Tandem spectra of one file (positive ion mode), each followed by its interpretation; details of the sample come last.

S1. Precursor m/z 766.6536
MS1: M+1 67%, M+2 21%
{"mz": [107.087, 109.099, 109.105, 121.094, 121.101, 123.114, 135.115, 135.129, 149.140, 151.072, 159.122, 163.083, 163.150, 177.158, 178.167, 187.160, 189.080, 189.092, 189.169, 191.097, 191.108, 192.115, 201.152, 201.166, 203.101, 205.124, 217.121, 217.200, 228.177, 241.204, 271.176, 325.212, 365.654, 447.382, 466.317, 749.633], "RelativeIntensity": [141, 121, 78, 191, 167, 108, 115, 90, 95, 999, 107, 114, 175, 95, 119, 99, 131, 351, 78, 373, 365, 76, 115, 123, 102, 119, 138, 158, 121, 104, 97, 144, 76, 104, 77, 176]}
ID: Precursor loses NH3 to 749.633. By mass alone: 149.140 C5H17N4O+, 107.087 C8H11+. No formula scored well. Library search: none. Retention 7.1 min. Collision energy 20.

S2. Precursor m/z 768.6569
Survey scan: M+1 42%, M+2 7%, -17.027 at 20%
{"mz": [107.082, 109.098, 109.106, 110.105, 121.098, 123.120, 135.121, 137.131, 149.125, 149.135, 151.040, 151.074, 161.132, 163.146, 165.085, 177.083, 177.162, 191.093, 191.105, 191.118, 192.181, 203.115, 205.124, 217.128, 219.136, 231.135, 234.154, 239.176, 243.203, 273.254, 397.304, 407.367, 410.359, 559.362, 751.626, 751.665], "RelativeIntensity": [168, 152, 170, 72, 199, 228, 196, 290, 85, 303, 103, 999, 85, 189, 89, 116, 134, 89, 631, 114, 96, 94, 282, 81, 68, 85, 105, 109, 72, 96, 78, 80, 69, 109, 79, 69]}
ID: The ion is C53H86NO2+. A better scan would help confirm this. Much of the strong signal is not assigned to this ion. Retention 7.1 min. Collision energy 20.

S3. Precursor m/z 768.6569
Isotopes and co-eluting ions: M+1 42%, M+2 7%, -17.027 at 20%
{"mz": [105.074, 109.100, 109.109, 111.121, 119.092, 121.100, 123.116, 135.121, 147.118, 149.128, 149.138, 151.077, 152.078, 153.085, 159.125, 163.147, 165.084, 174.788, 175.154, 177.162, 189.164, 191.099, 191.109, 203.176, 203.189, 205.120, 205.196, 217.125, 217.189, 218.200, 219.136, 243.216, 395.291, 477.432, 503.471, 751.667], "RelativeIntensity": [46, 288, 61, 40, 61, 181, 228, 147, 138, 379, 199, 999, 186, 41, 91, 220, 59, 47, 104, 168, 89, 101, 288, 79, 61, 314, 43, 121, 93, 58, 150, 49, 93, 55, 57, 46], "assignment": ["", "C8H13+", "", "", "", "C9H13+", "C9H15+", "", "C11H15+", "", "", "C9H11O2+", "", "", "", "C12H19+", "", "", "", "C13H21+", "C14H21+", "", "", "", "", "", "C15H25+", "", "", "", "C14H19O2+", "", "C27H39O2+", "", "", ""]}
ID: Likely formula C53H82O2 ([M+NH4]+, ion C53H86NO2+). Likely class: Prenol lipids. Confidence 0.88. Retention 7.1 min. Collision energy 20.
Candidates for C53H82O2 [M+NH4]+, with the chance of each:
- plastochromanol 8, CC(C)=CCCC(C)=CCCC(C)=CCCC(C)=CCCC(C)=CCCC(C)=CCCC(C)=CCCC(C)=CCCC1(C)CCc2cc(O)c(C)c(C)c2O1 22%
- plastoquinol-9, CC(C)=CCCC(C)=CCCC(C)=CCCC(C)=CCCC(C)=CCCC(C)=CCCC(C)=CCCC(C)=CCCC(C)=CCc1cc(O)c(C)c(C)c1O 12%
- other 66%

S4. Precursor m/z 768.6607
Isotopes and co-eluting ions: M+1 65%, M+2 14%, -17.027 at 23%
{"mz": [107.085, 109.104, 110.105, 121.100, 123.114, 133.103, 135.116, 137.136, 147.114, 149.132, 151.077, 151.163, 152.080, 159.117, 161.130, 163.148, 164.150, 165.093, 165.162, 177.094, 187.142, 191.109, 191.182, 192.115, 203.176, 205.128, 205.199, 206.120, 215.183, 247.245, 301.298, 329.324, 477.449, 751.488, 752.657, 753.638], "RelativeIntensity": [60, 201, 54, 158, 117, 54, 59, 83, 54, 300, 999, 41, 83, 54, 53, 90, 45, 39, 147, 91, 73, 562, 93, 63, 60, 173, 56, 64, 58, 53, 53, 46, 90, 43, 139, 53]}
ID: Ion formula probably C53H86NO2+. A better scan would help confirm this. Much of the strong signal is not assigned to this ion. Retention 7.1 min. Collision energy 20.

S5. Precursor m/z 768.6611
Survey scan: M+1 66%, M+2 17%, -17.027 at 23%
{"mz": [107.087, 109.102, 111.118, 119.093, 121.102, 123.111, 123.121, 135.110, 135.124, 137.131, 149.129, 149.139, 151.074, 151.147, 152.076, 161.135, 163.144, 164.152, 165.097, 165.162, 189.164, 191.108, 191.179, 192.117, 205.119, 205.134, 207.137, 217.200, 219.145, 231.209, 299.276, 384.352, 397.302, 421.401, 436.407, 751.618], "RelativeIntensity": [94, 163, 101, 43, 123, 76, 143, 90, 80, 151, 260, 112, 999, 75, 160, 101, 116, 51, 56, 87, 93, 583, 142, 58, 228, 77, 43, 71, 93, 85, 47, 48, 55, 94, 48, 117], "assignment": ["C8H11+", "C8H13+", "", "", "C9H13+", "", "", "", "", "", "", "", "C9H11O2+", "C11H19+", "", "", "", "", "", "", "C14H21+", "C12H15O2+", "C14H23+", "", "", "", "C13H19O2+", "", "", "C17H27+", "", "", "", "C28H53O2+", "", ""]}
ID: Likely formula C53H82O2 ([M+NH4]+, ion C53H86NO2+). Likely class: Prenol lipids. A better scan would help confirm this. Confidence 0.86. Retention 7.1 min. Collision energy 20.
Candidates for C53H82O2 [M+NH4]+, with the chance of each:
- plastochromanol 8, CC(C)=CCCC(C)=CCCC(C)=CCCC(C)=CCCC(C)=CCCC(C)=CCCC(C)=CCCC(C)=CCCC1(C)CCc2cc(O)c(C)c(C)c2O1 23%
- plastoquinol-9, CC(C)=CCCC(C)=CCCC(C)=CCCC(C)=CCCC(C)=CCCC(C)=CCCC(C)=CCCC(C)=CCCC(C)=CCc1cc(O)c(C)c(C)c1O 10%
- other 67%

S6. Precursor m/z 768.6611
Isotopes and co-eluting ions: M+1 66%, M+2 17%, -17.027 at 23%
{"mz": [107.086, 109.099, 109.105, 121.098, 121.107, 123.119, 133.100, 135.120, 147.116, 149.132, 150.138, 151.075, 151.146, 152.078, 163.152, 165.095, 175.146, 177.082, 177.096, 177.164, 189.152, 191.101, 191.112, 192.111, 203.111, 203.169, 205.122, 205.193, 217.191, 231.139, 233.234, 299.285, 435.318, 505.406, 544.427, 751.638], "RelativeIntensity": [55, 198, 138, 176, 42, 152, 63, 136, 36, 167, 64, 999, 46, 51, 124, 41, 83, 55, 44, 107, 42, 273, 144, 100, 52, 42, 216, 70, 87, 39, 50, 37, 36, 36, 49, 68], "assignment": ["C8H11+", "", "", "", "", "", "C10H13+", "", "", "C11H17+", "", "C9H11O2+", "", "", "", "", "", "", "", "C13H21+", "", "", "", "", "", "", "C13H17O2+", "", "", "", "", "", "", "", "", "C53H83O2+"]}
ID: Ion formula probably C53H86NO2+. Confidence 0.59. Retention 7.1 min. Collision energy 20.

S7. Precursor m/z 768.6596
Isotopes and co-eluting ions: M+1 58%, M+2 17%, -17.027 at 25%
{"mz": [107.083, 109.103, 111.117, 121.102, 123.116, 135.117, 137.133, 145.107, 149.133, 150.137, 151.077, 152.075, 163.150, 177.095, 177.158, 177.166, 189.161, 191.105, 191.172, 203.178, 205.113, 205.126, 205.193, 206.127, 219.131, 219.143, 233.222, 243.142, 300.897, 301.290, 327.304, 395.369, 463.353, 543.473, 614.562, 751.632], "RelativeIntensity": [88, 205, 60, 192, 188, 97, 172, 106, 248, 68, 999, 166, 267, 88, 102, 100, 88, 679, 54, 57, 139, 74, 66, 70, 58, 57, 86, 96, 71, 61, 70, 59, 90, 97, 69, 150], "assignment": ["", "", "C8H15+", "C9H13+", "C9H15+", "C10H15+", "C10H17+", "", "C11H17+", "", "C9H11O2+", "", "C12H19+", "", "", "", "", "C12H15O2+", "", "C15H23+", "", "", "C15H25+", "", "", "", "", "", "", "C22H37+", "C24H39+", "C29H47+", "", "", "C44H72N+", "C53H83O2+"]}
ID: Ion formula probably C53H86NO2+. Confidence 0.59. Retention 7.2 min. Collision energy 20.

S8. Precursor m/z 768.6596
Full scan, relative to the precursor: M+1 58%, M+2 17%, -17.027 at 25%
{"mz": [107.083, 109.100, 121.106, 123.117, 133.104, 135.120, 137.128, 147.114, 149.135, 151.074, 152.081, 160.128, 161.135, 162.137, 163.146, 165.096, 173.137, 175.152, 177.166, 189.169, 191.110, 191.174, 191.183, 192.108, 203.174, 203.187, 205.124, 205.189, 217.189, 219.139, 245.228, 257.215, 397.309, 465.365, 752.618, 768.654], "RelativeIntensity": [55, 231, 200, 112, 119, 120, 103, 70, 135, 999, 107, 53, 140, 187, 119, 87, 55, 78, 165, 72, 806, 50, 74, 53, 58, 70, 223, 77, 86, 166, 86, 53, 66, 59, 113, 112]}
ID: Ion formula probably C53H86NO2+. A better scan would help confirm this. Much of the strong signal is not assigned to this ion. Retention 7.2 min. Collision energy 20.

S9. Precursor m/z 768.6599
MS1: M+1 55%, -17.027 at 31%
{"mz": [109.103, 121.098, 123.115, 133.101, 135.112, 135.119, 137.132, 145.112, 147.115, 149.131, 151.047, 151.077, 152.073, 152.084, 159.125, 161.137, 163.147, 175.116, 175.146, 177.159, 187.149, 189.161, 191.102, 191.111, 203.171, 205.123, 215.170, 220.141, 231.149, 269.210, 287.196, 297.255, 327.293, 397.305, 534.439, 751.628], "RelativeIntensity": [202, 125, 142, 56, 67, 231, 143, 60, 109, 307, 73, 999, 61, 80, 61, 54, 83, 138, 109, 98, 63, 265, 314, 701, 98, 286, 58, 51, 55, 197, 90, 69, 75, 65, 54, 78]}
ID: The ion is C53H86NO2+. A better scan would help confirm this. Much of the strong signal is not assigned to this ion. Retention 7.2 min. Collision energy 20.

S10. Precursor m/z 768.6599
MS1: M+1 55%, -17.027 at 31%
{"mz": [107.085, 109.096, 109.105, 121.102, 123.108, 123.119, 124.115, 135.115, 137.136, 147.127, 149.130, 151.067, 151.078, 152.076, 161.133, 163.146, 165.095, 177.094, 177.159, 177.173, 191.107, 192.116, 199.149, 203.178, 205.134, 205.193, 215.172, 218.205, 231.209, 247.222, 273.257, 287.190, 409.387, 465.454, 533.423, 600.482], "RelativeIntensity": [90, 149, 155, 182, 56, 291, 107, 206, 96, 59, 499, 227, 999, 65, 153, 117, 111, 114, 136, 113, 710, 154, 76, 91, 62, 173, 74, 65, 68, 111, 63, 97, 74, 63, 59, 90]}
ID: The ion is C53H86NO2+. A better scan would help confirm this. Much of the strong signal is not assigned to this ion. Retention 7.2 min. Collision energy 20.

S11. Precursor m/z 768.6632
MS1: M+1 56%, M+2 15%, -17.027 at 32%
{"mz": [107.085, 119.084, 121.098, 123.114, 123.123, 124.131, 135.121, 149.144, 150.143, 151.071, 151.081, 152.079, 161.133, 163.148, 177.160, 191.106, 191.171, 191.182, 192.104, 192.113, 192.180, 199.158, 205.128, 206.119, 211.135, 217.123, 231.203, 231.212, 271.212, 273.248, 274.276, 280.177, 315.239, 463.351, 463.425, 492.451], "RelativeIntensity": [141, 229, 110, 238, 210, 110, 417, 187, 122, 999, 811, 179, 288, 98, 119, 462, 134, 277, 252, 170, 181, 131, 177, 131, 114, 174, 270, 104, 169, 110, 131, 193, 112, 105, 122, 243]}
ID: The ion is C53H86NO2+. A better scan would help confirm this. Much of the strong signal is not assigned to this ion. Retention 7.2 min. Collision energy 20.

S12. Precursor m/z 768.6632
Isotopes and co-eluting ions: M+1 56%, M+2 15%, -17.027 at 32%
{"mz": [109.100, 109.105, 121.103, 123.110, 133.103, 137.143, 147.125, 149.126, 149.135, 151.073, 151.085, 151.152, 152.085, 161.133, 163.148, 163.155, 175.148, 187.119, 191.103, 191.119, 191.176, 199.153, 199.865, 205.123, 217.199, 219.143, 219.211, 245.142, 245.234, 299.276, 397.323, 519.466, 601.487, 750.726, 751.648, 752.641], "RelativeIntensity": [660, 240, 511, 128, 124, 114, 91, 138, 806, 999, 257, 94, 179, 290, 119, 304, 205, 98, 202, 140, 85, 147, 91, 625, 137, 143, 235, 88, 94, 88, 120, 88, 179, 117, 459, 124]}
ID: The ion is C53H86NO2+. A better scan would help confirm this. Much of the strong signal is not assigned to this ion. Retention 7.2 min. Collision energy 20.

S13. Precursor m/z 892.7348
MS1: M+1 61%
{"mz": [107.083, 109.104, 119.086, 121.103, 123.118, 133.105, 135.117, 145.101, 161.127, 163.147, 259.209, 261.221, 261.232, 263.231, 301.259, 317.243, 320.262, 335.252, 337.275, 555.194, 582.184, 585.014, 595.467, 595.503, 596.471, 597.471, 597.495, 598.476, 598.510, 599.498, 615.268, 735.541, 780.631, 875.697, 876.736, 877.682], "RelativeIntensity": [72, 92, 122, 105, 100, 113, 126, 71, 70, 49, 57, 189, 131, 68, 50, 55, 49, 77, 72, 122, 104, 112, 999, 167, 300, 766, 999, 338, 207, 287, 92, 64, 145, 226, 127, 102], "assignment": ["", "", "C9H11+", "", "C9H15+", "", "C10H15+", "C11H13+", "", "C12H19+", "", "C18H29O+", "", "", "", "", "", "", "C21H37O3+", "", "", "", "C39H63O4+", "C40H67O3+", "", "", "", "", "", "", "", "", "", "", "", ""]}
ID: The ion is C57H98NO6+. Likely class: Glycerolipids. A better scan would help confirm this. Confidence 0.94. Retention 7.4 min. Collision energy 20.

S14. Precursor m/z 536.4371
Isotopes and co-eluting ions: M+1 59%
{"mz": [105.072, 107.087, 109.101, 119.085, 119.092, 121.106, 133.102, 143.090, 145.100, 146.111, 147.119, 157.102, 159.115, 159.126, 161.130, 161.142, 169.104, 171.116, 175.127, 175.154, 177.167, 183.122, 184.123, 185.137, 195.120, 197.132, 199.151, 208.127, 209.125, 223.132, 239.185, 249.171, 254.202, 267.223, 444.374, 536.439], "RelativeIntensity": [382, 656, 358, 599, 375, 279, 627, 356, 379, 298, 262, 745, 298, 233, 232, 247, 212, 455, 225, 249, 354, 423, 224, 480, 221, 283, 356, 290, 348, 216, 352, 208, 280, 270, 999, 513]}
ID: By mass alone: 157.102 C12H13+, 107.087 C8H11+. No formula scored well. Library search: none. Retention 7.4 min. Collision energy 20.

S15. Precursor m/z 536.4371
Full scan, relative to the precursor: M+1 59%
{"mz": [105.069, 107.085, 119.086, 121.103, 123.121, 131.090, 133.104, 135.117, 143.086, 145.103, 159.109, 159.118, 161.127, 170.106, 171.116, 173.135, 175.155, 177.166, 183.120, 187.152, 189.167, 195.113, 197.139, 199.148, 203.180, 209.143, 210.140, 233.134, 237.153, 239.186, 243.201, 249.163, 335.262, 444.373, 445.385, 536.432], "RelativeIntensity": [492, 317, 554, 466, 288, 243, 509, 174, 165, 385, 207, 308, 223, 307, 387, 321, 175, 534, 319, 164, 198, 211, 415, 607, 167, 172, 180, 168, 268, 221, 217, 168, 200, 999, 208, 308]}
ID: By mass alone: 143.086 C11H11+, 135.117 C10H15+, 119.086 C9H11+. No formula scored well. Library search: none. Retention 7.4 min. Collision energy 20.

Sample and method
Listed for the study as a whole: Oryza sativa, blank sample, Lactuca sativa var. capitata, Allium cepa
MS platform: Waters Xevo G2 Q-Tof
Sample: cultivar: Fresh orange; growth med: soil (promix and vermiculite); tissue: leaf, stem; organism: Helianthus annuus
Data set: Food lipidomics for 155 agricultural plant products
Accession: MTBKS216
